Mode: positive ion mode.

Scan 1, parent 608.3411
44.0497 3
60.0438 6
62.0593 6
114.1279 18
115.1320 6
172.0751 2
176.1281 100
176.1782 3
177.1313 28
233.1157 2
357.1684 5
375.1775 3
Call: Low-mass fragments fit 114.1279 C7H16N+, 62.0593 C2H8NO+, 60.0438 C2H6NO+. tR 572 s.

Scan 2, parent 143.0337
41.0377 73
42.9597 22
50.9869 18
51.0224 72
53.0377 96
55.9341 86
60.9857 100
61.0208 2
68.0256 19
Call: Likely formula C6H6O4 ([M+H]+, ion C6H7O4+). Confidence 0.91. tR 563 s.
Structure candidates for C6H6O4 [M+H]+, most likely first: 0.30 5-hydroxymethyl-2-furancarboxylic acid, O=C(O)c1ccc(CO)o1; 0.70 something else
Annotated peaks: 53.0377 = C4H5+ loss of C2H2O4; 51.0224 = C4H3+ loss of C2H4O4; 41.0377 = C3H5+ loss of C3H2O4

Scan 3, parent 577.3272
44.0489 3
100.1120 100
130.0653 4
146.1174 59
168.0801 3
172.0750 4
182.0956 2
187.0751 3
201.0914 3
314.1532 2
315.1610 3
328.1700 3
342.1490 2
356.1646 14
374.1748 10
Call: Tentatively 14-(N,N-dimethyl-valyloxy)paspalinine, CC(C)C(C(=O)OC1CC2Cc3c([nH]c4ccccc34)C2(C)C2(C)CCC34OC(C(=O)C=C3C12O)C(C)(C)O4)N(C)C (C34H44N2O6, [M+H]+). Confidence 0.54. tR 562 s.
Structure candidates for C34H44N2O6 [M+H]+, most likely first: 0.54 14-(N,N-dimethyl-valyloxy)paspalinine, CC(C)C(C(=O)OC1CC2Cc3c([nH]c4ccccc34)C2(C)C2(C)CCC34OC(C(=O)C=C3C12O)C(C)(C)O4)N(C)C; 0.46 something else
Annotated peaks: 374.1748 = C24H24NO3+; 356.1646 = C24H22NO2+; 172.0750 = C11H10NO+; 146.1174 = C7H16NO2+; 100.1120 = C6H14N+

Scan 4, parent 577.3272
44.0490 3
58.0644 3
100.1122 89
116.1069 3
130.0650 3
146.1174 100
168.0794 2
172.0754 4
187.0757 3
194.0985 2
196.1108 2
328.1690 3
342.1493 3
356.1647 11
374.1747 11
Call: Tentatively 14-(N,N-dimethyl-valyloxy)paspalinine, CC(C)C(C(=O)OC1CC2Cc3c([nH]c4ccccc34)C2(C)C2(C)CCC34OC(C(=O)C=C3C12O)C(C)(C)O4)N(C)C (C34H44N2O6, [M+H]+). Confidence 0.54. tR 566 s.
Structure candidates for C34H44N2O6 [M+H]+, most likely first: 0.54 14-(N,N-dimethyl-valyloxy)paspalinine, CC(C)C(C(=O)OC1CC2Cc3c([nH]c4ccccc34)C2(C)C2(C)CCC34OC(C(=O)C=C3C12O)C(C)(C)O4)N(C)C; 0.46 something else
Annotated peaks: 374.1747 = C24H24NO3+; 356.1647 = C24H22NO2+; 146.1174 = C7H16NO2+; 100.1122 = C6H14N+

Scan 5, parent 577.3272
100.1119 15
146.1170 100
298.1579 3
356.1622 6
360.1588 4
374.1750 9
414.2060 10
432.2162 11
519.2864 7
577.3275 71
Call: Likely formula C34H44N2O6 ([M+H]+, ion C34H45N2O6+). Class: Naphthopyrans. Confidence 0.90. tR 569 s.
Structure candidates for C34H44N2O6 [M+H]+, most likely first: 0.49 14-(N,N-dimethyl-valyloxy)paspalinine, CC(C)C(C(=O)OC1CC2Cc3c([nH]c4ccccc34)C2(C)C2(C)CCC34OC(C(=O)C=C3C12O)C(C)(C)O4)N(C)C; 0.04 CNC(CC(C)C)C(=O)OC1CC2Cc3c([nH]c4ccccc34)C2(C)C2(C)CCC34OC(C(=O)C=C3C12O)C(C)(C)O4 (in silico); 0.47 something else
Annotated peaks: 577.3275 = C34H45N2O6+ precursor; 519.2864 = C31H39N2O5+ loss of C3H6O; 432.2162 = C27H30NO4+ loss of C7H15NO2; 414.2060 = C27H28NO3+ loss of C7H17NO3; 374.1750 = C24H24NO3+; 360.1588 = C23H22NO3+; 356.1622 = C24H22NO2+; 146.1170 = C7H16NO2+; 100.1119 = C6H14N+

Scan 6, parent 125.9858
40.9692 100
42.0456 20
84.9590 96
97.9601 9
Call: Reads as inorganic or metal-containing ion. Confidence 0.80. tR 560 s.

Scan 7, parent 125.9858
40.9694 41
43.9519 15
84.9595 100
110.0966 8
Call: Reads as inorganic or metal-containing ion. Confidence 0.80. tR 571 s.

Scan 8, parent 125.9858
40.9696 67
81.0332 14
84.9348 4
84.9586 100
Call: Reads as inorganic or metal-containing ion. Confidence 0.80. tR 563 s.

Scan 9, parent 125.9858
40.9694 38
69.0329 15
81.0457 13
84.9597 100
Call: Reads as inorganic or metal-containing ion. Confidence 0.65. tR 573 s.

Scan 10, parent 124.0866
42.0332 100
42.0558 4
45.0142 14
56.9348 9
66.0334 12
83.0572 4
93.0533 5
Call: Tentatively 3,3'-Iminobispropanenitrile, N#CCCNCCC#N (C6H9N3, [M+H]+). Class: Organonitrogen compounds. Confidence 0.56. tR 574 s.
Structure candidates for C6H9N3 [M+H]+, most likely first: 0.56 3,3'-Iminobispropanenitrile, N#CCCNCCC#N; 0.10 2-amino-4,6-dimethylpyrimidine, Cc1cc(C)nc(N)n1; 0.10 2,5-dimethylpyrimidin-4-amine, Cc1ncc(C)c(N)n1; 0.24 something else
Annotated peaks: 66.0334 = C4H4N+ loss of C2H6N2; 42.0332 = C2H4N+ loss of C4H6N2

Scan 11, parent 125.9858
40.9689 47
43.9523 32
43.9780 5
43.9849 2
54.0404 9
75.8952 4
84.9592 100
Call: Reads as inorganic or metal-containing ion. A better scan would help confirm this. Confidence 0.78. tR 566 s.

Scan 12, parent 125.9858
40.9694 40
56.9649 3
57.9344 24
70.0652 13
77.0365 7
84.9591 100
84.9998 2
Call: Reads as inorganic or metal-containing ion. A better scan would help confirm this. Confidence 0.78. tR 567 s.

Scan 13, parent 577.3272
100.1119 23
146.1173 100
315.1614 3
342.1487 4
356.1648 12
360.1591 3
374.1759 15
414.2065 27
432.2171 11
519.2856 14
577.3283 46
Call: Likely formula C34H44N2O6 ([M+H]+, ion C34H45N2O6+). Class: Naphthopyrans. Confidence 0.90. tR 562 s.
Structure candidates for C34H44N2O6 [M+H]+, most likely first: 0.49 14-(N,N-dimethyl-valyloxy)paspalinine, CC(C)C(C(=O)OC1CC2Cc3c([nH]c4ccccc34)C2(C)C2(C)CCC34OC(C(=O)C=C3C12O)C(C)(C)O4)N(C)C; 0.04 CNC(CC(C)C)C(=O)OC1CC2Cc3c([nH]c4ccccc34)C2(C)C2(C)CCC34OC(C(=O)C=C3C12O)C(C)(C)O4 (in silico); 0.47 something else
Annotated peaks: 577.3283 = C34H45N2O6+ precursor; 519.2856 = C31H39N2O5+ loss of C3H6O; 432.2171 = C27H30NO4+ loss of C7H15NO2; 414.2065 = C27H28NO3+ loss of C7H17NO3; 374.1759 = C24H24NO3+; 356.1648 = C24H22NO2+; 146.1173 = C7H16NO2+; 100.1119 = C6H14N+

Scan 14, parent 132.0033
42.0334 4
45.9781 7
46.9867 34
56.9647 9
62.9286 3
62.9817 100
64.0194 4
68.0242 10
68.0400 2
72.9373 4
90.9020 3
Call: Reads as inorganic or metal-containing ion. Confidence 0.80. tR 568 s.

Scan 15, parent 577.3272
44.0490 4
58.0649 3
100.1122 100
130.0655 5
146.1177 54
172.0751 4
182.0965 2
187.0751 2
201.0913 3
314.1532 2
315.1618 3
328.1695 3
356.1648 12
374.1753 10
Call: Tentatively 14-(N,N-dimethyl-valyloxy)paspalinine, CC(C)C(C(=O)OC1CC2Cc3c([nH]c4ccccc34)C2(C)C2(C)CCC34OC(C(=O)C=C3C12O)C(C)(C)O4)N(C)C (C34H44N2O6, [M+H]+). Confidence 0.54. tR 561 s.
Structure candidates for C34H44N2O6 [M+H]+, most likely first: 0.54 14-(N,N-dimethyl-valyloxy)paspalinine, CC(C)C(C(=O)OC1CC2Cc3c([nH]c4ccccc34)C2(C)C2(C)CCC34OC(C(=O)C=C3C12O)C(C)(C)O4)N(C)C; 0.46 something else
Annotated peaks: 374.1753 = C24H24NO3+; 356.1648 = C24H22NO2+; 146.1177 = C7H16NO2+; 130.0655 = C9H8N+; 100.1122 = C6H14N+

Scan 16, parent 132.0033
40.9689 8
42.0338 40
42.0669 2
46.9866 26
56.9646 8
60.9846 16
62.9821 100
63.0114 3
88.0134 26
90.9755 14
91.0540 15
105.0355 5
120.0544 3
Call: Reads as inorganic or metal-containing ion. Confidence 0.80. tR 563 s.

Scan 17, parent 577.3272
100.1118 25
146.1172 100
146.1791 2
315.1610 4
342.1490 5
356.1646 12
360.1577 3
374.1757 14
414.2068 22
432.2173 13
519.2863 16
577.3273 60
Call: Likely formula C34H44N2O6 ([M+H]+, ion C34H45N2O6+). Class: Naphthopyrans. Confidence 0.90. tR 565 s.
Structure candidates for C34H44N2O6 [M+H]+, most likely first: 0.49 14-(N,N-dimethyl-valyloxy)paspalinine, CC(C)C(C(=O)OC1CC2Cc3c([nH]c4ccccc34)C2(C)C2(C)CCC34OC(C(=O)C=C3C12O)C(C)(C)O4)N(C)C; 0.04 CNC(CC(C)C)C(=O)OC1CC2Cc3c([nH]c4ccccc34)C2(C)C2(C)CCC34OC(C(=O)C=C3C12O)C(C)(C)O4 (in silico); 0.47 something else
Annotated peaks: 577.3273 = C34H45N2O6+ precursor; 519.2863 = C31H39N2O5+ loss of C3H6O; 432.2173 = C27H30NO4+ loss of C7H15NO2; 414.2068 = C27H28NO3+ loss of C7H17NO3; 374.1757 = C24H24NO3+; 356.1646 = C24H22NO2+; 342.1490 = C23H20NO2+; 146.1172 = C7H16NO2+; 100.1118 = C6H14N+

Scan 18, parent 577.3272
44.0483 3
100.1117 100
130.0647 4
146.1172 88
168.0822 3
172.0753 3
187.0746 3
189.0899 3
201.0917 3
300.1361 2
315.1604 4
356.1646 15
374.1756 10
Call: Tentatively 14-(N,N-dimethyl-valyloxy)paspalinine, CC(C)C(C(=O)OC1CC2Cc3c([nH]c4ccccc34)C2(C)C2(C)CCC34OC(C(=O)C=C3C12O)C(C)(C)O4)N(C)C (C34H44N2O6, [M+H]+). Confidence 0.54. tR 565 s.
Structure candidates for C34H44N2O6 [M+H]+, most likely first: 0.54 14-(N,N-dimethyl-valyloxy)paspalinine, CC(C)C(C(=O)OC1CC2Cc3c([nH]c4ccccc34)C2(C)C2(C)CCC34OC(C(=O)C=C3C12O)C(C)(C)O4)N(C)C; 0.46 something else
Annotated peaks: 374.1756 = C24H24NO3+; 356.1646 = C24H22NO2+; 146.1172 = C7H16NO2+; 130.0647 = C9H8N+; 100.1117 = C6H14N+

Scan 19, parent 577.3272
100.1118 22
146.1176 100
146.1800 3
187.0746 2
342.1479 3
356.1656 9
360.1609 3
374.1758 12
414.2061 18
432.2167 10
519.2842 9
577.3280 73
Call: Likely formula C34H44N2O6 ([M+H]+, ion C34H45N2O6+). Class: Naphthopyrans. Confidence 0.90. tR 566 s.
Structure candidates for C34H44N2O6 [M+H]+, most likely first: 0.49 14-(N,N-dimethyl-valyloxy)paspalinine, CC(C)C(C(=O)OC1CC2Cc3c([nH]c4ccccc34)C2(C)C2(C)CCC34OC(C(=O)C=C3C12O)C(C)(C)O4)N(C)C; 0.04 CNC(CC(C)C)C(=O)OC1CC2Cc3c([nH]c4ccccc34)C2(C)C2(C)CCC34OC(C(=O)C=C3C12O)C(C)(C)O4 (in silico); 0.47 something else
Annotated peaks: 577.3280 = C34H45N2O6+ precursor; 519.2842 = C31H39N2O5+ loss of C3H6O; 432.2167 = C27H30NO4+ loss of C7H15NO2; 414.2061 = C27H28NO3+ loss of C7H17NO3; 374.1758 = C24H24NO3+; 356.1656 = C24H22NO2+; 146.1176 = C7H16NO2+; 100.1118 = C6H14N+

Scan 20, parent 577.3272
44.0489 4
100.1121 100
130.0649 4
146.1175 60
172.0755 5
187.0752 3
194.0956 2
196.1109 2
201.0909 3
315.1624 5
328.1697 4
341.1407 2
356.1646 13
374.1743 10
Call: Tentatively 14-(N,N-dimethyl-valyloxy)paspalinine, CC(C)C(C(=O)OC1CC2Cc3c([nH]c4ccccc34)C2(C)C2(C)CCC34OC(C(=O)C=C3C12O)C(C)(C)O4)N(C)C (C34H44N2O6, [M+H]+). Confidence 0.54. tR 560 s.
Structure candidates for C34H44N2O6 [M+H]+, most likely first: 0.54 14-(N,N-dimethyl-valyloxy)paspalinine, CC(C)C(C(=O)OC1CC2Cc3c([nH]c4ccccc34)C2(C)C2(C)CCC34OC(C(=O)C=C3C12O)C(C)(C)O4)N(C)C; 0.46 something else
Annotated peaks: 374.1743 = C24H24NO3+; 356.1646 = C24H22NO2+; 172.0755 = C11H10NO+; 146.1175 = C7H16NO2+; 100.1121 = C6H14N+

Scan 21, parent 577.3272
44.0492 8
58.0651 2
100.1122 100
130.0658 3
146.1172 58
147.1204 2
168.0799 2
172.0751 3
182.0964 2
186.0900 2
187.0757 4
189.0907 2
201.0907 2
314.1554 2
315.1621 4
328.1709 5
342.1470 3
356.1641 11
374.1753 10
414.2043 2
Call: Tentatively 14-(N,N-dimethyl-valyloxy)paspalinine, CC(C)C(C(=O)OC1CC2Cc3c([nH]c4ccccc34)C2(C)C2(C)CCC34OC(C(=O)C=C3C12O)C(C)(C)O4)N(C)C (C34H44N2O6, [M+H]+). Confidence 0.54. tR 564 s.
Structure candidates for C34H44N2O6 [M+H]+, most likely first: 0.54 14-(N,N-dimethyl-valyloxy)paspalinine, CC(C)C(C(=O)OC1CC2Cc3c([nH]c4ccccc34)C2(C)C2(C)CCC34OC(C(=O)C=C3C12O)C(C)(C)O4)N(C)C; 0.46 something else
Annotated peaks: 374.1753 = C24H24NO3+; 356.1641 = C24H22NO2+; 146.1172 = C7H16NO2+; 100.1122 = C6H14N+; 44.0492 = C2H6N+

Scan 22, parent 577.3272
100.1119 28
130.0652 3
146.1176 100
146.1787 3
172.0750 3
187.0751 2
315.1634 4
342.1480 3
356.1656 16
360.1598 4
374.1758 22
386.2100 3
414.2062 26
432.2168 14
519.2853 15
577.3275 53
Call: Likely formula C34H44N2O6 ([M+H]+, ion C34H45N2O6+). Class: Naphthopyrans. Confidence 0.90. tR 564 s.
Structure candidates for C34H44N2O6 [M+H]+, most likely first: 0.49 14-(N,N-dimethyl-valyloxy)paspalinine, CC(C)C(C(=O)OC1CC2Cc3c([nH]c4ccccc34)C2(C)C2(C)CCC34OC(C(=O)C=C3C12O)C(C)(C)O4)N(C)C; 0.04 CNC(CC(C)C)C(=O)OC1CC2Cc3c([nH]c4ccccc34)C2(C)C2(C)CCC34OC(C(=O)C=C3C12O)C(C)(C)O4 (in silico); 0.47 something else
Annotated peaks: 577.3275 = C34H45N2O6+ precursor; 519.2853 = C31H39N2O5+ loss of C3H6O; 432.2168 = C27H30NO4+ loss of C7H15NO2; 414.2062 = C27H28NO3+ loss of C7H17NO3; 374.1758 = C24H24NO3+; 146.1176 = C7H16NO2+; 100.1119 = C6H14N+

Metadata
Source: Aspergillus section Flavi
Acquired on: Agilent Quadrupole Time-of-Flight LC/MS
Study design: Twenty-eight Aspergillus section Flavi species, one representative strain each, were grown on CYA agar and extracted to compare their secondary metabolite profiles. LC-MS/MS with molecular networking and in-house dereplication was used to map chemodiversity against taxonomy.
Sample metadata: material: agar culture plugs; extract: isopropanol:ethyl acetate (1:3) with 1% formic acid; medium: Czapek yeast agar (CYA); time: 7 days
Dataset: Chemodiversity in Aspergillus section Flavi
Repository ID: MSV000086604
